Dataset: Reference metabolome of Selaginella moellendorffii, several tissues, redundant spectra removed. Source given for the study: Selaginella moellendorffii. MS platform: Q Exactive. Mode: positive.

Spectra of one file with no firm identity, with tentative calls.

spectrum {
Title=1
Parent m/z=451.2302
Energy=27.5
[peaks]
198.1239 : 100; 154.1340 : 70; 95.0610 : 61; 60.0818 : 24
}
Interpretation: Fragments with one fitting formula: 154.1340 C8H16N3+, 95.0610 C5H7N2+. Formula candidates: C20H31N6O6+, score 0.11. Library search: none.

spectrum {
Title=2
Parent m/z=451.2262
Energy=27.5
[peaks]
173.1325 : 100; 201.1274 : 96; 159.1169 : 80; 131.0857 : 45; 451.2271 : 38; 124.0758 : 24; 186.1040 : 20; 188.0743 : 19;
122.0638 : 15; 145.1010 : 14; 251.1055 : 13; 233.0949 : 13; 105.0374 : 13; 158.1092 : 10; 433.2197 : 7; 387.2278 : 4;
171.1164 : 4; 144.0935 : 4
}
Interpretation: Fragments with one fitting formula: 173.1325 C13H17+, 159.1169 C12H15+, 145.1010 C11H13+, 131.0857 C10H11+, 124.0758 C7H10NO+. Formula candidates: C23H35N2O5S+, score 0.35. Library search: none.

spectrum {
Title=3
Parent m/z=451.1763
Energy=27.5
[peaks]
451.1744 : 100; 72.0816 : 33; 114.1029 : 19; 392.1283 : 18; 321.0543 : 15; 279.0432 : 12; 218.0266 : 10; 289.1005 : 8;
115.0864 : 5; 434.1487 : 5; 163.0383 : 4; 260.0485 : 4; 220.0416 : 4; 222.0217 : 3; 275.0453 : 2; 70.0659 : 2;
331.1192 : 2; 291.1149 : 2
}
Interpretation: Fragments with one fitting formula: 115.0864 C5H11N2O+, 114.1029 C5H12N3+. No formula scored well. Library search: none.

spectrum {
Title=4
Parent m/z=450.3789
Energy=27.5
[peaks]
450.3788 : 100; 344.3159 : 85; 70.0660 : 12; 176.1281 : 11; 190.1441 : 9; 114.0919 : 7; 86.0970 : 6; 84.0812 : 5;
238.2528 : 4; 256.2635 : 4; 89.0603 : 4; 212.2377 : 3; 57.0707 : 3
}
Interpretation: [M+H]+ of C24H51NO6; a weak lead is CCCCCCCCCCCCN(CCOCCOCCO)CCOCCOCCO or something close to it. Class: Organonitrogen compounds.
Candidates for C24H51NO6 [M+H]+, with the chance of each: 64% CCCCCCCCCCCCN(CCOCCOCCO)CCOCCOCCO | 36% not listed
Peaks: 450.3788 C24H52NO6+ (precursor) | 344.3159 C20H42NO3+ | 256.2635 C16H34NO+ | 238.2528 C16H32N+ | 190.1441 C9H20NO3+ | 176.1281 C8H18NO3+ | 114.0919 C6H12NO+ | 86.0970 C5H12N+ | 84.0812 C5H10N+ | 70.0660 C4H8N+

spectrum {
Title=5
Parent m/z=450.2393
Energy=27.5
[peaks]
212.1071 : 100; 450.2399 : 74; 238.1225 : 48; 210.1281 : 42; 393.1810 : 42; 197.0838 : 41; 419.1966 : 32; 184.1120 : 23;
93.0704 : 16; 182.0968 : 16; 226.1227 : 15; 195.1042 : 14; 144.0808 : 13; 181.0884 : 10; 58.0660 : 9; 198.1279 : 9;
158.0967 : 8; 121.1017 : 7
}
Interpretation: Likely formula C26H31N3O4 ([M+H]+, ion C26H32N3O4+).
Peaks: 450.2399 C26H32N3O4+ (precursor) | 419.1966 C25H27N2O4+ | 393.1810 C23H25N2O4+ | 238.1225 C16H16NO+ | 226.1227 C15H16NO+ | 212.1071 C14H14NO+ | 210.1281 C15H16N+ | 198.1279 C14H16N+ | 197.0838 C13H11NO+• | 195.1042 C14H13N+• | 184.1120 C13H14N+ | 182.0968 C13H12N+ | 181.0884 C13H11N+• | 158.0967 C11H12N+ | 144.0808 C10H10N+ | 121.1017 C9H13+ | 93.0704 C7H9+ | 58.0660 C3H8N+

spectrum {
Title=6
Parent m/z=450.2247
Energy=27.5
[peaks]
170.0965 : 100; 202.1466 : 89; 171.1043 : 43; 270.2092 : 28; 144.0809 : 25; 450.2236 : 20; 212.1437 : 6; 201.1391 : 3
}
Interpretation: Fragments with one fitting formula: 170.0965 C12H12N+, 144.0809 C10H10N+. Formula candidates: C23H36N3O2S2+, score 0.09. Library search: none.

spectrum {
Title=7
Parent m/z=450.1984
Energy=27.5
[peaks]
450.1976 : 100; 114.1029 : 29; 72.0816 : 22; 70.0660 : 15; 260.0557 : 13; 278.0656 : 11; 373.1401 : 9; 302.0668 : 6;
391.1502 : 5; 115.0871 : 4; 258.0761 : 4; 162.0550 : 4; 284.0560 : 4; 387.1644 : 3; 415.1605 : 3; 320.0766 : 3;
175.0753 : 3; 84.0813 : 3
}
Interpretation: Best ion formula, uncertain: C20H28N5O7+.
Peaks: 450.1976 C20H28N5O7+ (precursor) | 415.1605 C20H23N4O6+ | 391.1502 C19H23N2O7+ | 373.1401 C19H21N2O6+ | 320.0766 C15H14NO7+ | 302.0668 C15H12NO6+ | 278.0656 C13H12NO6+ | 260.0557 C13H10NO5+ | 258.0761 C14H12NO4+ | 175.0753 C11H11O2+ | 162.0550 C9H8NO2+ | 115.0871 C5H11N2O+ | 114.1029 C5H12N3+ | 84.0813 C5H10N+ | 72.0816 C4H10N+ | 70.0660 C4H8N+

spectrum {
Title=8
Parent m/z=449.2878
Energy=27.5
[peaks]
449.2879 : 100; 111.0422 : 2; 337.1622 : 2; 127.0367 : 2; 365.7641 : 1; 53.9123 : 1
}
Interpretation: Best ion formula, uncertain: C24H42NaO6+.
Candidates for C24H42O6 [M+Na]+, with the chance of each: 10% CCCCCC(C)(C)OC(=O)C1CCC2OOC1C2C(=O)OC(C)(C)CCCCC | 3% CC(C)(C)CC(C)(C)c1ccc(OCCOCCOCCOCCOCCO)cc1 | 87% not listed
Peaks: 449.2879 C24H42NaO6+ (precursor) | 337.1622 C16H26NaO6+ | 127.0367 C4H8NaO3+ | 111.0422 C4H8NaO2+

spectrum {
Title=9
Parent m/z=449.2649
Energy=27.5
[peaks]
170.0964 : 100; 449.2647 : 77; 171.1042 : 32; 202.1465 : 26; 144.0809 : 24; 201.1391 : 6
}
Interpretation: Formula candidates: C24H37N2O6+, score 0.70. Under C24H37N2O6+: assigned ions: 201.1391 C13H17N2+, 170.0964 C12H12N+, 144.0809 C10H10N+. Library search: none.

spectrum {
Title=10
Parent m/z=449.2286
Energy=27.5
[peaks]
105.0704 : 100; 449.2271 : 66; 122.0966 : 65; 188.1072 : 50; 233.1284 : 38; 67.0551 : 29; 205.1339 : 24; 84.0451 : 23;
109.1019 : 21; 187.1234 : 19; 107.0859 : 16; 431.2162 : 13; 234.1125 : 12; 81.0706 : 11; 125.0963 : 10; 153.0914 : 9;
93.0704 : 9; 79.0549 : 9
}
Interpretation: Best ion formula, uncertain: C23H33N2O7+.
Peaks: 449.2271 C23H33N2O7+ (precursor) | 234.1125 C13H16NO3+ | 233.1284 C13H17N2O2+ | 205.1339 C12H17N2O+ | 188.1072 C12H14NO+ | 187.1234 C12H15N2+ | 153.0914 C9H13O2+ | 125.0963 C8H13O+ | 122.0966 C8H12N+ | 109.1019 C8H13+ | 107.0859 C8H11+ | 105.0704 C8H9+ | 93.0704 C7H9+ | 84.0451 C4H6NO+ | 81.0706 C6H9+ | 79.0549 C6H7+ | 67.0551 C5H7+

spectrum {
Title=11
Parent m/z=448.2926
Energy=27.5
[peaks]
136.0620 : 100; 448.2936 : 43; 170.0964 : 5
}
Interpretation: Fragments with one fitting formula: 170.0964 C12H12N+, 136.0620 C5H6N5+. Often a marker: 136.0620 (protonated adenine); isomers are possible. Formula candidates: C23H38N5O4+, score 0.09. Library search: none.

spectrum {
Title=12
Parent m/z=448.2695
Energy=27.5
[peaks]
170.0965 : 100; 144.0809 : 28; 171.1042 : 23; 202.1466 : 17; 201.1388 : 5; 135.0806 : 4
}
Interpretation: Fragments with one fitting formula: 170.0965 C12H12N+, 144.0809 C10H10N+. No formula scored well. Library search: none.

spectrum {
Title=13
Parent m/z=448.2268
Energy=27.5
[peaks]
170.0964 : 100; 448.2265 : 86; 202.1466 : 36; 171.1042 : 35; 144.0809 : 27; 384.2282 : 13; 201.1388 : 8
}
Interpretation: Formula candidates: C23H34N3O4S+, score 0.54. The first would be C23H33N3O4S as [M+H]+. Under C23H34N3O4S+: assigned ions: 384.2282 C22H30N3O3+, 201.1388 C13H17N2+, 170.0964 C12H12N+, 144.0809 C10H10N+. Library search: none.

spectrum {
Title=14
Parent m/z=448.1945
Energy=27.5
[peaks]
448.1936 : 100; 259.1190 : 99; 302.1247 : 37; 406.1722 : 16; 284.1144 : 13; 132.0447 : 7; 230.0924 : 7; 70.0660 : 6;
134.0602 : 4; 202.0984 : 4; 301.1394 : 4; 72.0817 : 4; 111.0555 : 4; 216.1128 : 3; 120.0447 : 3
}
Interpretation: Tentatively NC1=NC2NCC(CNc3ccc(C(=O)NC(CCC(=O)O)C(=O)O)cc3)NC2C(=O)N1 (C19H25N7O6, [M+H]+).
Candidates for C19H25N7O6 [M+H]+, with the chance of each: 59% NC1=NC2NCC(CNc3ccc(C(=O)NC(CCC(=O)O)C(=O)O)cc3)NC2C(=O)N1 | 41% not listed
Peaks: 448.1936 C19H26N7O6+ (precursor) | 406.1722 C18H24N5O6+ | 302.1247 C14H16N5O3+ | 301.1394 C13H21N2O6+ | 230.0924 C12H12N3O2+ | 202.0984 C11H12N3O+ | 134.0602 C8H8NO+ | 132.0447 C8H6NO+ | 70.0660 C4H8N+

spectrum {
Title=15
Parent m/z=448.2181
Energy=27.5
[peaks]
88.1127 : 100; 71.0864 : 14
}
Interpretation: Fragments with one fitting formula: 88.1127 C5H14N+. Formula candidates: C20H34NO10+, score 0.64. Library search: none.

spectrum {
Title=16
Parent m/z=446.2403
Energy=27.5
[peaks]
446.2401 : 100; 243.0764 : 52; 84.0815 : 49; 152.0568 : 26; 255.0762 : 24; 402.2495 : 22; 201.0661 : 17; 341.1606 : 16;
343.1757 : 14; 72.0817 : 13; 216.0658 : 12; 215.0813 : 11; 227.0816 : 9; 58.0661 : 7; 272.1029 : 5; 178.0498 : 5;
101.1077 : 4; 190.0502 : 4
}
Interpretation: Best ion formula, uncertain: C22H32N5O5+.
Peaks: 446.2401 C22H32N5O5+ (precursor) | 402.2495 C21H32N5O3+ | 341.1606 C18H21N4O3+ | 272.1029 C14H14N3O3+ | 255.0762 C14H11N2O3+ | 243.0764 C13H11N2O3+ | 227.0816 C13H11N2O2+ | 216.0658 C12H10NO3+ | 215.0813 C12H11N2O2+ | 201.0661 C11H9N2O2+ | 190.0502 C10H8NO3+ | 178.0498 C9H8NO3+ | 152.0568 C5H6N5O+ | 101.1077 C5H13N2+ | 84.0815 C5H10N+ | 72.0817 C4H10N+ | 58.0661 C3H8N+

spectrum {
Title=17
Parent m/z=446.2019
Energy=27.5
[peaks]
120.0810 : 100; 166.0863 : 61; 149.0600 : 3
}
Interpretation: Fragments with one fitting formula: 120.0810 C8H10N+. Often a marker: 120.0810 (phenylalanine immonium); isomers are possible. Formula candidates: C20H32NO10+, score 0.88. The first would be C20H28O10 as [M+NH4]+. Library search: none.

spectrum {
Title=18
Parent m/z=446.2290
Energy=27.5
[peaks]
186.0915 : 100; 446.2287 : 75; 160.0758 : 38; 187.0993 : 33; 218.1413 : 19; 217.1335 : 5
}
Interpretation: Formula candidates: C23H32N3O6+, score 0.76. The first would be C23H31N3O6 as [M+H]+. Under C23H32N3O6+: main product ions: 217.1335 C13H17N2O+, 186.0915 C12H12NO+, 160.0758 C10H10NO+. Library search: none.

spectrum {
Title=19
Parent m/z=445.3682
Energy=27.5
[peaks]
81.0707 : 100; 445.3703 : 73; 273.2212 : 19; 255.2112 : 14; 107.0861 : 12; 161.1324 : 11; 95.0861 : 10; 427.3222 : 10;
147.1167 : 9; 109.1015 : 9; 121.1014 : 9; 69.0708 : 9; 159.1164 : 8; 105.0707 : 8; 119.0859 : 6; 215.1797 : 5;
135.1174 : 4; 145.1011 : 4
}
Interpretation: Likely formula C29H48O3 ([M+H]+, ion C29H49O3+).
Candidates for C29H48O3 [M+H]+, with the chance of each: 30% CCCCCCCCCC(=O)OC1CCC2(C)C(CCC3C4CCC(=O)C4(C)CCC32)C1 | 6% COC1CCC2(C)C(CCC3C2CCC2(C)C3CC3OC4(CCCC(C)CO4)C(C)C32)C1 | 5% CCOC1CCC2(C)C(CCC3C2CCC2(C)C3CC3OC4(CCC(C)CO4)C(C)C32)C1 | 3% CCCCCCCCCC(=O)OC1CCC2C3CCC4CC(=O)CCC4(C)C3CCC12C (in silico) | 56% not listed
Peaks: 445.3703 C29H49O3+ (precursor) | 273.2212 C19H29O+ | 255.2112 C19H27+ | 215.1797 C16H23+ | 161.1324 C12H17+ | 159.1164 C12H15+ | 147.1167 C11H15+ | 135.1174 C10H15+ | 121.1014 C9H13+ | 119.0859 C9H11+ | 109.1015 C8H13+ | 107.0861 C8H11+ | 105.0707 C8H9+ | 95.0861 C7H11+ | 81.0707 C6H9+ | 69.0708 C5H9+

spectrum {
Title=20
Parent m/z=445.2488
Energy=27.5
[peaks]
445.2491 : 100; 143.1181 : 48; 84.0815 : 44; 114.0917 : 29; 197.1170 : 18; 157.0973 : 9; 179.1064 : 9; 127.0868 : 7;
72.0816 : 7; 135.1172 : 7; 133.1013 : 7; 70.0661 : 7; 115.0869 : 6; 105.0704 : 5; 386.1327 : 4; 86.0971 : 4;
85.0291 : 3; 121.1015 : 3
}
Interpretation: Best ion formula, uncertain: C28H33N2O3+.
Peaks: 445.2491 C28H33N2O3+ (precursor) | 197.1170 C11H17O3+ | 179.1064 C11H15O2+ | 157.0973 C7H13N2O2+ | 143.1181 C7H15N2O+ | 135.1172 C10H15+ | 133.1013 C10H13+ | 127.0868 C6H11N2O+ | 121.1015 C9H13+ | 115.0869 C5H11N2O+ | 114.0917 C6H12NO+ | 105.0704 C8H9+ | 86.0971 C5H12N+ | 85.0291 C4H5O2+ | 84.0815 C5H10N+ | 72.0816 C4H10N+ | 70.0661 C4H8N+

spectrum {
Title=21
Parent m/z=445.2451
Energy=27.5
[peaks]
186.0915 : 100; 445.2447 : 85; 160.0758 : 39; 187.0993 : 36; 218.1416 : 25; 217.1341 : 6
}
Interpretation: Formula candidates: C23H33N4O5+, score 0.42. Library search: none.

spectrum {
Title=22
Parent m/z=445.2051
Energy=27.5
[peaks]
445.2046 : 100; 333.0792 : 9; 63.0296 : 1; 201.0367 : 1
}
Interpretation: Best ion formula, uncertain: C19H34NaO10+.
Candidates for C19H34O10 [M+Na]+, with the chance of each: 29% 1-Octen-3-yl primeveroside, C=CC(CCCCC)OC1OC(COC2OCC(O)C(O)C2O)C(O)C(O)C1O | 71% not listed
Peaks: 445.2046 C19H34NaO10+ (precursor) | 333.0792 C11H18NaO10+ | 201.0367 C6H10NaO6+

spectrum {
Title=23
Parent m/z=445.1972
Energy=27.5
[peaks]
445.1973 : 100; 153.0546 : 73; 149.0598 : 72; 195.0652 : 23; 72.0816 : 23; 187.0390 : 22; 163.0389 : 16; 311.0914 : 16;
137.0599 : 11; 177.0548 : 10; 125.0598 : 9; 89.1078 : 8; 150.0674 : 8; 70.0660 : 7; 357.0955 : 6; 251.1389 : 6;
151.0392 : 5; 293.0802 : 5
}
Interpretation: Best ion formula, uncertain: C23H29N2O7+.
Peaks: 445.1973 C23H29N2O7+ (precursor) | 311.0914 C18H15O5+ | 251.1389 C13H19N2O3+ | 195.0652 C10H11O4+ | 187.0390 C11H7O3+ | 177.0548 C10H9O3+ | 163.0389 C9H7O3+ | 153.0546 C8H9O3+ | 151.0392 C8H7O3+ | 150.0674 C9H10O2+• | 149.0598 C9H9O2+ | 137.0599 C8H9O2+ | 125.0598 C7H9O2+ | 89.1078 C4H13N2+ | 72.0816 C4H10N+ | 70.0660 C4H8N+

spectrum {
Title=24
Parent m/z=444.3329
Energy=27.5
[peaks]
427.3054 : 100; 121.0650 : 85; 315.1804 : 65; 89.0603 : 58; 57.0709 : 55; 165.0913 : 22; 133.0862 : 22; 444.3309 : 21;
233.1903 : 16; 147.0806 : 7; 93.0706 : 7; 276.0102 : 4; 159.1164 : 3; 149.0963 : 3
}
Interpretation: [M+NH4]+ of C24H42O6, probably CC(C)(C)CC(C)(C)c1ccc(OCCOCCOCCOCCOCCO)cc1. Class: Benzene and substituted derivatives.
Candidates for C24H42O6 [M+NH4]+, with the chance of each: 76% CC(C)(C)CC(C)(C)c1ccc(OCCOCCOCCOCCOCCO)cc1 | 24% not listed
Peaks: 444.3309 C24H46NO6+ (precursor) | 427.3054 C24H43O6+ | 315.1804 C16H27O6+ (*c1ccc(OCCOCCOCCOCCOCCO)cc1) | 233.1903 C16H25O+ (*CCOc1ccc(C(C)(C)CC(C)(C)C)cc1) | 165.0913 C10H13O2+ | 147.0806 C10H11O+ | 121.0650 C8H9O+ | 93.0706 C7H9+ | 57.0709 C4H9+ (*C(C)(C)C)

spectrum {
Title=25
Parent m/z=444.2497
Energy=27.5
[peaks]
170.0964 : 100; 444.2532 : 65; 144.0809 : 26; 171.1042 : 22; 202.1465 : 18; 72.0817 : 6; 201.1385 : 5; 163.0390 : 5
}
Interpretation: Formula candidates: C24H34N3O5+, score 0.79. The first would be C24H33N3O5 as [M+H]+. Under C24H34N3O5+: main product ions: 201.1385 C13H17N2+, 170.0964 C12H12N+, 163.0390 C9H7O3+, 144.0809 C10H10N+, 72.0817 C4H10N+. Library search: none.
